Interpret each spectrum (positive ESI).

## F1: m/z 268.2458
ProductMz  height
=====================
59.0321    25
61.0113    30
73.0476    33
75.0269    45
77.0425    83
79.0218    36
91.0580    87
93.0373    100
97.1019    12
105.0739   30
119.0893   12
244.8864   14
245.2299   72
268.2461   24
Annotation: No confident match or formula. Retention time: 1046 s.

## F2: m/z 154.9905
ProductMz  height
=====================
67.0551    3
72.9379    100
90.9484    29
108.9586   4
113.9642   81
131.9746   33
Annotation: Likely inorganic or metal-containing ion. Retention time: 1046 s.

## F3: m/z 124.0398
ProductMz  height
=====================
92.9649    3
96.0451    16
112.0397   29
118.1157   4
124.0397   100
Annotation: Ion C6H6NO2+, likely [M+H]+ of C6H5NO2; structure open. This scan alone may not settle the call. Retention time: 1047 s.
Annotated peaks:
124.0397: C6H6NO2+ (precursor)
96.0451: C5H6NO+
Candidates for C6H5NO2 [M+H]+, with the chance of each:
5-hydroxypyridine-2-carbaldehyde, O=Cc1ccc(O)cn1, p=0.04
Isonicotinic acid, O=C(O)c1ccncc1, p=0.03
4-oxopyridine-1-carbaldehyde, O=Cn1ccc(=O)cc1, p=0.03
none of these, p=0.90

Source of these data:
Organism or sample type: Mus musculus domesticus
Mass spectrometer: Q Exactive
Material: serum
Project: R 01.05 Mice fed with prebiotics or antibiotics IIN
